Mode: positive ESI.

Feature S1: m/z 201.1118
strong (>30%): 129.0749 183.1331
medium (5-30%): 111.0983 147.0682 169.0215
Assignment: Tentative composition C10H17O4+. A better scan would help confirm this. Some main peaks are unassigned, so the spectrum may be mixed. Elutes at 455 s.

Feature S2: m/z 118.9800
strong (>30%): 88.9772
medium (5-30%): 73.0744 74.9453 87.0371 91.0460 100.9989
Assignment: Reads as inorganic or metal-containing ion. A better scan would help confirm this. Elutes at 454 s.

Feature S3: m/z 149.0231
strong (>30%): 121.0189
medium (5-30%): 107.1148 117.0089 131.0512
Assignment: Tentative composition C8H5O3+. A better scan would help confirm this. Some main peaks are unassigned, so the spectrum may be mixed. Elutes at 453 s.

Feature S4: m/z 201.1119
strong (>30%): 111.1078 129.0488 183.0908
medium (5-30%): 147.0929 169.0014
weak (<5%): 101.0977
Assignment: Tentative composition C10H17O4+. A better scan would help confirm this. Some main peaks are unassigned, so the spectrum may be mixed. Elutes at 454 s.

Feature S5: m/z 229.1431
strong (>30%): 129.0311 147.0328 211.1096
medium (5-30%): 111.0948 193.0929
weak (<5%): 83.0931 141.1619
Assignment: Tentative composition C12H21O4+. A better scan would help confirm this. Some main peaks are unassigned, so the spectrum may be mixed. Elutes at 454 s.

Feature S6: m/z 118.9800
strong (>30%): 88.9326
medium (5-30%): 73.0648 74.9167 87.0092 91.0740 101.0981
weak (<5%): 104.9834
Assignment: Reads as inorganic or metal-containing ion. A better scan would help confirm this. Elutes at 455 s.

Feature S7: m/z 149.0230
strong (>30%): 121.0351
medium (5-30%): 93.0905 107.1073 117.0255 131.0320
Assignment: Tentative composition C8H5O3+. A better scan would help confirm this. Some main peaks are unassigned, so the spectrum may be mixed. Elutes at 455 s.

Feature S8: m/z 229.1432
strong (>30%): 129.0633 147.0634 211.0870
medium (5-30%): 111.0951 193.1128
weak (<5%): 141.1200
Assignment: The ion is C12H21O4+. A better scan would help confirm this. Some main peaks are unassigned, so the spectrum may be mixed. Elutes at 453 s.

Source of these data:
MS platform: LTQ Orbitrap Velos (Thermo Scientific)
Run type: pooled QC
Dataset: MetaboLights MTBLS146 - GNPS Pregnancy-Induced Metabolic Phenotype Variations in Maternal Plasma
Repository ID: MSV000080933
